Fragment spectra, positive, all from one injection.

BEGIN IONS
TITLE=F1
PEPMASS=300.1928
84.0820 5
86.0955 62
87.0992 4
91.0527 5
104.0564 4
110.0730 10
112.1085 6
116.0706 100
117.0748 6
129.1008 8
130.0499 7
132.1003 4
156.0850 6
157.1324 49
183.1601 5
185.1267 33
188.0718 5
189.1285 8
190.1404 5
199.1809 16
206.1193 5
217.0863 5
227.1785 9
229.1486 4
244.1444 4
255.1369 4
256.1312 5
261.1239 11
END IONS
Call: Ion C14H26N3O4+, likely [M+H]+ of C14H25N3O4; structure open. A better scan would help confirm this. Eluted at 1.5 min.
Possible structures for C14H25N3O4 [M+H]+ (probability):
Leu-Ala-Pro, CC(C)CC(N)C(=O)NC(C)C(=O)N1CCCC1C(=O)O 0.07
Ile-Ala-Pro, CCC(C)C(N)C(=O)NC(C)C(=O)N1CCCC1C(=O)O 0.04
Ala-Ile-Pro, CCC(C)C(NC(=O)C(C)N)C(=O)N1CCCC1C(=O)O 0.03
something else 0.86

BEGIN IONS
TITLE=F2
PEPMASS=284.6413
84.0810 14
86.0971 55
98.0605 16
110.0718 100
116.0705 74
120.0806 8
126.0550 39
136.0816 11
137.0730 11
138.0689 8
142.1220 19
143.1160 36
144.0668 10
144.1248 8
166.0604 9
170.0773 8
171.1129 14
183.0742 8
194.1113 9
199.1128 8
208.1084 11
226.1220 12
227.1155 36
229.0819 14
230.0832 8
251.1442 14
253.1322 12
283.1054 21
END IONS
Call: Small ions: 84.0810 C5H10N+. Eluted at 1.5 min.

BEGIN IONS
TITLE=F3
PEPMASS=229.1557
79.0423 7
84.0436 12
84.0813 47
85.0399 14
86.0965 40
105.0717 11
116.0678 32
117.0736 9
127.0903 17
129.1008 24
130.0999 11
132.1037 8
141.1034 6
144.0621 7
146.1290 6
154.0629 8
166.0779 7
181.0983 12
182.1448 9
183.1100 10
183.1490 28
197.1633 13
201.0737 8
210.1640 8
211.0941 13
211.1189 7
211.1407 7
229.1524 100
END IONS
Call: Losses from the precursor: CH2O2 to 183.1490. Small ions: 86.0965 C5H12N+, 85.0399 C3H5N2O+, 84.0813 C5H10N+, 84.0436 C4H6NO+. Often a marker: 86.0965 (leucine or isoleucine immonium), 84.0813 (lysine or pipecolate immonium), 84.0436 (glutamate or glutamine fragment); isomers are possible. Eluted at 1.5 min.

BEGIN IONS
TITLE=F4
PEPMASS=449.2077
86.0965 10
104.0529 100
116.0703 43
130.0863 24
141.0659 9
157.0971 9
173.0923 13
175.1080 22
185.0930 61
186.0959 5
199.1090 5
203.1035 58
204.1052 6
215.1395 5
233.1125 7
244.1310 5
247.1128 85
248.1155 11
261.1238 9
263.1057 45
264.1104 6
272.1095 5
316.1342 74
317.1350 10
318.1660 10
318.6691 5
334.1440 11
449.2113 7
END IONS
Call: Assigned ions: 185.0930 C8H13N2O3+, 104.0529 C4H10NS+. Likely CSCCC(NC(=O)C(NC(=O)C(N)C(C)O)C(C)O)C(=O)N1CCCC1C(=O)O or a close isomer (C18H32N4O7S, [M+H]+). Eluted at 1.5 min.
Possible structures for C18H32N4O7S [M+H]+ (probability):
CSCCC(NC(=O)C(NC(=O)C(N)C(C)O)C(C)O)C(=O)N1CCCC1C(=O)O 0.77
something else 0.23

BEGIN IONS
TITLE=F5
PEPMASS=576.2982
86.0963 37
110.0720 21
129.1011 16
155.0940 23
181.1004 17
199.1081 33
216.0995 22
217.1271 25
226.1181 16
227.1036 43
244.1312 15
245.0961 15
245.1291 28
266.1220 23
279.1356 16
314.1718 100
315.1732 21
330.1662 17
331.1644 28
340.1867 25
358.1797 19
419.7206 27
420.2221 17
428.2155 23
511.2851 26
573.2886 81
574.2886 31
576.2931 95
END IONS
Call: Small ions: 86.0963 C5H12N+. Often a marker: 86.0963 (leucine or isoleucine immonium); isomers are possible. Eluted at 1.5 min.

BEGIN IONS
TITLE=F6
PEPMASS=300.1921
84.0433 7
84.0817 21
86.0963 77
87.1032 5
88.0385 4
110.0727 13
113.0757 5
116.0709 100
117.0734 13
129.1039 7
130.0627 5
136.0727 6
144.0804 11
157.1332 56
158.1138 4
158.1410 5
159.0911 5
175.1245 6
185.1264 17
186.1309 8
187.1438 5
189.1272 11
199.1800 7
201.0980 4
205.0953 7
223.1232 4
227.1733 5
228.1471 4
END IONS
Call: Ion C14H26N3O4+, likely [M+H]+ of C14H25N3O4; structure open. A better scan would help confirm this. Eluted at 1.5 min.
Possible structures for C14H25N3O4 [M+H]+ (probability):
Leu-Ala-Pro, CC(C)CC(N)C(=O)NC(C)C(=O)N1CCCC1C(=O)O 0.07
Ile-Ala-Pro, CCC(C)C(N)C(=O)NC(C)C(=O)N1CCCC1C(=O)O 0.04
Ala-Ile-Pro, CCC(C)C(NC(=O)C(C)N)C(=O)N1CCCC1C(=O)O 0.03
something else 0.86

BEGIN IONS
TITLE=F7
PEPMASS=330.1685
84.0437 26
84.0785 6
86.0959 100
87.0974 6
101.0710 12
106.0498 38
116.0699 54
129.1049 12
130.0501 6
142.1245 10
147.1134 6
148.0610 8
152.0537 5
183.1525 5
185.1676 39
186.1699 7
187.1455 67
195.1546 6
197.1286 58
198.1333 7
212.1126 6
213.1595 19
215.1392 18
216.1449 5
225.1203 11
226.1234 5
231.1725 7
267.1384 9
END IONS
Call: Assigned ions: 197.1286 C10H17N2O2+, 116.0699 C5H10NO2+, 106.0498 C3H8NO3+, 86.0959 C5H12N+. Tentative composition C14H24N3O6+. Eluted at 1.5 min.

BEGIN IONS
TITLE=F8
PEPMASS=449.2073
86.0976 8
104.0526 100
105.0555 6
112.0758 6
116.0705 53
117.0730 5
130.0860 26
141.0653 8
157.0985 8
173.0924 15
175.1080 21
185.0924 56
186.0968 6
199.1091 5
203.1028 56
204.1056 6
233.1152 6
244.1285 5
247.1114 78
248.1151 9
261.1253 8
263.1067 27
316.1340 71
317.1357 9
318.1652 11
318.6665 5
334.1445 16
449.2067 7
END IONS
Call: Assigned ions: 247.1114 C10H19N2O3S+, 185.0924 C8H13N2O3+, 104.0526 C4H10NS+. Likely CSCCC(NC(=O)C(NC(=O)C(N)C(C)O)C(C)O)C(=O)N1CCCC1C(=O)O or a close isomer (C18H32N4O7S, [M+H]+). Likely class: Carboxylic acids and derivatives. Eluted at 1.5 min.
Possible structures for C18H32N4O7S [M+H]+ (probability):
CSCCC(NC(=O)C(NC(=O)C(N)C(C)O)C(C)O)C(=O)N1CCCC1C(=O)O 0.77
something else 0.23

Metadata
Sample origin: Escherichia coli
Instrument: maXis 4G
Preparation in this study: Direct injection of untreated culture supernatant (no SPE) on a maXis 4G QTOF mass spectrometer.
Material: culture supernatant
Method: direct injection, maXis 4G
Extract: untreated, no SPE
Setting: American Gut bloom isolates
Project: AMG Bloom Attack untreated supernatant
MassIVE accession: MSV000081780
